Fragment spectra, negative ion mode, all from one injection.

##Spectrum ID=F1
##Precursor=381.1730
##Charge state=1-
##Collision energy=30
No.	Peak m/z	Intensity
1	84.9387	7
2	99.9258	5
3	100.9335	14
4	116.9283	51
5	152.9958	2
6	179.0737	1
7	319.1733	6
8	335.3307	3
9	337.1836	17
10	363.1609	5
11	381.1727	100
Reads as chromium adduct ion (CrC18H33O5-). (p = 0.50). Retention 5.5 min.

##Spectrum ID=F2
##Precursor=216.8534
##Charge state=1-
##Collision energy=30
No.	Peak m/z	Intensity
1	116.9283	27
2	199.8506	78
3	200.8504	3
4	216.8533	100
Reads as inorganic or metal-containing ion. (p = 0.80). Retention 5.5 min.

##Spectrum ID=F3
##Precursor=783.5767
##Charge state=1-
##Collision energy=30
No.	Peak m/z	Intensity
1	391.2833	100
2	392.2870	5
The ion is C48H79O8-. Retention 5.5 min.

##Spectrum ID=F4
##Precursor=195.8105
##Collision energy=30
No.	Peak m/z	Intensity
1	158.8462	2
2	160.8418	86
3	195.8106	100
Reads as inorganic or metal-containing ion. A better scan would help confirm this. (p = 0.77). Retention 5.5 min.

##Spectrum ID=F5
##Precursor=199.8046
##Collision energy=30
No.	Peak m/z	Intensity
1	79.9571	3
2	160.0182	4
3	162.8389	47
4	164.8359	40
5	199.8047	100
Reads as inorganic or metal-containing ion. (p = 0.80). Retention 5.5 min.

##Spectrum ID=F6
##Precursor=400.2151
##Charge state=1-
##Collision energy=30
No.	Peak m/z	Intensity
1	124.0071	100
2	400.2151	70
Best ion formula, uncertain: C20H34NO5S-. (p = 0.78). Retention 5.5 min.
Assigned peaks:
124.0071: C2H6NO3S-
400.2151: C20H34NO5S- precursor

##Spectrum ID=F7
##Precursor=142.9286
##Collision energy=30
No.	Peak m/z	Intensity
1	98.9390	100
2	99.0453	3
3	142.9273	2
Reads as inorganic or metal-containing ion. (p = 0.80). Retention 5.5 min.

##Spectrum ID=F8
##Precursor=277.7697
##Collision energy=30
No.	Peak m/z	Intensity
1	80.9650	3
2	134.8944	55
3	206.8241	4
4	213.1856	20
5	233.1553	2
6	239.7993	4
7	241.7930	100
Reads as inorganic or metal-containing ion. (p = 0.80). Retention 5.5 min.

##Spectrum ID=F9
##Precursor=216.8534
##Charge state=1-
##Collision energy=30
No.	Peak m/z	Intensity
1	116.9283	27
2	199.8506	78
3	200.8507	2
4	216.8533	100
Reads as inorganic or metal-containing ion. (p = 0.80). Retention 5.6 min.

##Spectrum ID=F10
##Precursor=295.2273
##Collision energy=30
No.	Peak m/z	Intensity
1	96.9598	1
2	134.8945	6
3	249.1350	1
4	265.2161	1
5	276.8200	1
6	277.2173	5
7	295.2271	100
The ion is C18H31O3-. Retention 5.6 min.

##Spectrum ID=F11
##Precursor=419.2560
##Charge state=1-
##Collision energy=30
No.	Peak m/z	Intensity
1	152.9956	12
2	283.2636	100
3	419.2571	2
[M-H]- of C21H41O6P; a weak lead is CPA(18:0/0:0), CCCCCCCCCCCCCCCCCC(=O)OCC1COP(=O)(O)O1 or something close to it. (p = 0.59). Retention 5.6 min.
Assigned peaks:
152.9956: C3H6O5P-
283.2636: C18H35O2-
419.2571: C21H40O6P- precursor
Candidates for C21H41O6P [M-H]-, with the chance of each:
CPA(18:0/0:0), CCCCCCCCCCCCCCCCCC(=O)OCC1COP(=O)(O)O1: 59%
not listed: 41%

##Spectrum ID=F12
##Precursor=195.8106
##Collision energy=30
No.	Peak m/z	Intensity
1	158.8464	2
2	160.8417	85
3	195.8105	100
Reads as inorganic or metal-containing ion. (p = 0.80). Retention 5.6 min.

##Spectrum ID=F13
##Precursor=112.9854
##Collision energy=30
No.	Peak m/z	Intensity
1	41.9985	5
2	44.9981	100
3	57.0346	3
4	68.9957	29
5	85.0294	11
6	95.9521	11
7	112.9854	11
The ion is C2F3O2-. Much of the strong signal is not assigned to this ion. Retention 5.6 min.

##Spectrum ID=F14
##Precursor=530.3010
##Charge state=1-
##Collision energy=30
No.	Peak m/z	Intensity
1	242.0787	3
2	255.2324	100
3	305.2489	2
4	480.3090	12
Likely the lipid LPC 16:0 (C24H50NO7P, [M+Cl]-). (p = 0.78). Retention 5.6 min.
Assigned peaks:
255.2324: C16H31O2-

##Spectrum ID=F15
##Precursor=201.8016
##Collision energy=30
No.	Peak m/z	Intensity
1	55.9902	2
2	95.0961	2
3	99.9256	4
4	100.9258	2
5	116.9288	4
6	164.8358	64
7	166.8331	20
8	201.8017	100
Reads as inorganic or metal-containing ion. (p = 0.80). Retention 5.6 min.

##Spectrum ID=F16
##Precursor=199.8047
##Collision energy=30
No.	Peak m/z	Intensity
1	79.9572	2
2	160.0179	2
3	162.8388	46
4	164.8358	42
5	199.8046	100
Reads as inorganic or metal-containing ion. A better scan would help confirm this. (p = 0.78). Retention 5.6 min.

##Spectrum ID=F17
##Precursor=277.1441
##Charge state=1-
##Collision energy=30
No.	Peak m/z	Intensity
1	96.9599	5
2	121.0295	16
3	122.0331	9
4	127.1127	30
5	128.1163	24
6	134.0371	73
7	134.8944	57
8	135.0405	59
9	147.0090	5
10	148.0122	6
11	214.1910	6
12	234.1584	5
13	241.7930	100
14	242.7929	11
The ion is C16H21O4-. A better scan would help confirm this. Much of the strong signal is not assigned to this ion. Retention 5.6 min.

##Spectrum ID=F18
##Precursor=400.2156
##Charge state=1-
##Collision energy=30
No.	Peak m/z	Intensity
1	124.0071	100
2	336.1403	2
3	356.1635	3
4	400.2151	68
Best ion formula, uncertain: C20H34NO5S-. (p = 0.78). Retention 5.6 min.
Assigned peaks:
124.0071: C2H6NO3S-
400.2151: C20H34NO5S- precursor

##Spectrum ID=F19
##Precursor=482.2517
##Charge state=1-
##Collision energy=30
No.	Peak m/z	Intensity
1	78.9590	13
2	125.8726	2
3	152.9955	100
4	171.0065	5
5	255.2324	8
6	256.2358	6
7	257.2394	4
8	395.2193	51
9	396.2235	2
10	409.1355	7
A weak lead: LPS 15:0, C21H42NO9P, [M-H]-. (p = 0.54). Retention 5.6 min.
Assigned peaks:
78.9590: O3P-
152.9955: C3H6O5P-
171.0065: C3H8O6P-
255.2324: C16H31O2-
395.2193: C18H36O7P-

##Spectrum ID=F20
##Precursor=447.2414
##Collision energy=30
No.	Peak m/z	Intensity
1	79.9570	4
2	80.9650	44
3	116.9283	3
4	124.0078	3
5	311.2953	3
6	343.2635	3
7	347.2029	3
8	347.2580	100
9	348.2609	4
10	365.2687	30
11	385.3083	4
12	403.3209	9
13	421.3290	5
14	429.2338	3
Best ion formula, uncertain: C22H39O7S-. Likely class: Fatty Acyls. (p = 0.78). Retention 5.6 min.
Assigned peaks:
80.9650: HO3S-
347.2580: C22H35O3-
365.2687: C22H37O4-

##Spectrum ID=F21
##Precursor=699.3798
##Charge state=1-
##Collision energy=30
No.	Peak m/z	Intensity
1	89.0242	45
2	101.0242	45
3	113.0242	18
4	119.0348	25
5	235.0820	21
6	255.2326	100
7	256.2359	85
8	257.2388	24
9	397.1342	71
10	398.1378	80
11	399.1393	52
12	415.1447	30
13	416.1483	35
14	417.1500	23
Best ion formula, uncertain: C32H59O16-. Retention 5.6 min.
Assigned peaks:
89.0242: C3H5O3-
101.0242: C4H5O3-
113.0242: C5H5O3-
119.0348: C4H7O4-
235.0820: C9H15O7-
255.2326: C16H31O2-
397.1342: C15H25O12-
415.1447: C15H27O13-

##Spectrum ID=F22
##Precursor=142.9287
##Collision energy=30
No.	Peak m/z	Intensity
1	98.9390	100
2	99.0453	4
Reads as inorganic or metal-containing ion. (p = 0.80). Retention 5.6 min.

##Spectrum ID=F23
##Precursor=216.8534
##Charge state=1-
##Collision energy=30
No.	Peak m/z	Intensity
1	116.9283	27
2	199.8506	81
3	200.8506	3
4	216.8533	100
Reads as inorganic or metal-containing ion. (p = 0.80). Retention 5.6 min.

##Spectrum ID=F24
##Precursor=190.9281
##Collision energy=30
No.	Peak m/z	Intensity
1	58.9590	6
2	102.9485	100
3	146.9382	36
Reads as inorganic or metal-containing ion. (p = 0.80). Retention 5.6 min.

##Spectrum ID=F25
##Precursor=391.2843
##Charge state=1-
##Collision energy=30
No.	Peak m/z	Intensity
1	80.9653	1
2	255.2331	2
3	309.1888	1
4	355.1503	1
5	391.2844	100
The ion is C24H39O4-. A better scan would help confirm this. Retention 5.6 min.

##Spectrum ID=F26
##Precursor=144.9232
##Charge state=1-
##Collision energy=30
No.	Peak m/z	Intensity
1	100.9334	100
Reads as inorganic or metal-containing ion. A better scan would help confirm this. (p = 0.78). Retention 5.6 min.

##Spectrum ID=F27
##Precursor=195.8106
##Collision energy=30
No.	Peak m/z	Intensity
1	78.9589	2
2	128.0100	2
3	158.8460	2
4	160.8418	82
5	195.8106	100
Reads as inorganic or metal-containing ion. (p = 0.80). Retention 5.7 min.

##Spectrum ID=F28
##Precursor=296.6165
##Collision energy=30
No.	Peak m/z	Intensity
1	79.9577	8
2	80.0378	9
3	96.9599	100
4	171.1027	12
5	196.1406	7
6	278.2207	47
Reads as inorganic or metal-containing ion. (p = 0.80). Retention 5.7 min.

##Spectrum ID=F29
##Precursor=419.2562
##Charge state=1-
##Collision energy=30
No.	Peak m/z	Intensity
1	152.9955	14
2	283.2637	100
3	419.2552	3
[M-H]- of C21H41O6P; a weak lead is CPA(18:0/0:0), CCCCCCCCCCCCCCCCCC(=O)OCC1COP(=O)(O)O1 or something close to it. Likely class: Glycerophospholipids. (p = 0.59). Retention 5.7 min.
Assigned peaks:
152.9955: C3H6O5P-
283.2637: C18H35O2-
419.2552: C21H40O6P- precursor
Candidates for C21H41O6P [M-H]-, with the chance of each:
CPA(18:0/0:0), CCCCCCCCCCCCCCCCCC(=O)OCC1COP(=O)(O)O1: 59%
not listed: 41%

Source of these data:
Species: Mus musculus
MS platform: Thermo Orbitrap Exploris 120
Sample: extract: 80% methanol-water; material: ileal contents; time: 8 weeks; strain: C57BL/6J; treatment: saline control (gavage); dose: 0 mg/kg
Project: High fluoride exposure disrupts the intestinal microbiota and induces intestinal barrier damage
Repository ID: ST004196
